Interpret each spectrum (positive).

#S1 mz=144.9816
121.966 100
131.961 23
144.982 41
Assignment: Reads as inorganic or metal-containing ion. Confidence 0.80. tR 600 s.

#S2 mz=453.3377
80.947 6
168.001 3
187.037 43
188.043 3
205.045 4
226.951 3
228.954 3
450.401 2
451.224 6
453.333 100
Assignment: Best ion formula, uncertain: C30H45O3+. tR 605 s.

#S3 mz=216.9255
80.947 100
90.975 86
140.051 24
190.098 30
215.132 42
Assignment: Reads as inorganic or metal-containing ion. This scan alone may not settle the call. Confidence 0.69. tR 605 s.

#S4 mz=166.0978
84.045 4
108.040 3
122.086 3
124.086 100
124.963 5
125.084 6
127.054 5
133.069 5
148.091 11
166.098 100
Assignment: Likely formula C8H11N3O ([M+H]+, ion C8H12N3O+). This scan alone may not settle the call. Confidence 0.83. tR 609 s.
Peaks:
m/z 124.086 C6H10N3+ loss of C2H2O
m/z 166.098 C8H12N3O+ precursor

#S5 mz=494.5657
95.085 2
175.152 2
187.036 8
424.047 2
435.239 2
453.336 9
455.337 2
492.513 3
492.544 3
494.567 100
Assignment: Best ion formula, uncertain: C34H72N+. tR 613 s.

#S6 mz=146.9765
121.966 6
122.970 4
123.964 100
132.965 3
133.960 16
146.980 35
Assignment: Reads as inorganic or metal-containing ion. Confidence 0.80. tR 615 s.

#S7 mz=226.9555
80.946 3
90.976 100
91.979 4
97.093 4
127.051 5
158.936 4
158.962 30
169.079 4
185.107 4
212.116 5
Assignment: Reads as inorganic or metal-containing ion. This scan alone may not settle the call. Confidence 0.71. tR 619 s.

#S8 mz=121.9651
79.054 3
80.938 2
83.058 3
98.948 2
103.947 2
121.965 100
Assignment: Reads as inorganic or metal-containing ion. This scan alone may not settle the call. Confidence 0.69. tR 621 s.

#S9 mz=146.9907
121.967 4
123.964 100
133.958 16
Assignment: Reads as inorganic or metal-containing ion. Confidence 0.80. tR 622 s.

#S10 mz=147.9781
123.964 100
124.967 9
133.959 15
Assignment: Reads as inorganic or metal-containing ion. Confidence 0.80. tR 624 s.

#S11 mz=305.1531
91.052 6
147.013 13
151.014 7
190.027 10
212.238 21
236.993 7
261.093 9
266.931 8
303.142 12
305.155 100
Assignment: Unknown. tR 624 s.

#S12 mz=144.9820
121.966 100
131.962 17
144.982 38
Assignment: Reads as inorganic or metal-containing ion. Confidence 0.80. tR 626 s.

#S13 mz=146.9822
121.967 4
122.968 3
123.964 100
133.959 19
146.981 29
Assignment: Reads as inorganic or metal-containing ion. Confidence 0.80. tR 628 s.

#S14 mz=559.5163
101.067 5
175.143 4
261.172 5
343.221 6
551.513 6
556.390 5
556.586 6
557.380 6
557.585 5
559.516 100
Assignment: Best ion formula, uncertain: C34H68N2NaO2+. This ion alone may not settle the call. tR 629 s.

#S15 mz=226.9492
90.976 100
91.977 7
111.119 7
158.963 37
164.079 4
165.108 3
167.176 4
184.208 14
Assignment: Reads as inorganic or metal-containing ion. This scan alone may not settle the call. Confidence 0.75. tR 630 s.

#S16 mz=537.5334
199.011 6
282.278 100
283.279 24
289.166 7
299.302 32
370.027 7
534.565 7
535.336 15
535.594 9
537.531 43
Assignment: Best ion formula, uncertain: C34H69N2O2+. Confidence 0.56. tR 631 s.
Possible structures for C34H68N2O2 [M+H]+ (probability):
0.38 N-[2-(hexadecanoylamino)ethyl]hexadecanamide, CCCCCCCCCCCCCCCC(=O)NCCNC(=O)CCCCCCCCCCCCCCC
0.62 none of these
Peaks:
m/z 282.278 C18H36NO+
m/z 537.531 C34H69N2O2+ precursor

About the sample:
Instrument: maXis
Study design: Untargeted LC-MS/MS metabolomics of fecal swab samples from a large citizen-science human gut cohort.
This injection: run type: blank
Title: AmericanGut3K dataset
MassIVE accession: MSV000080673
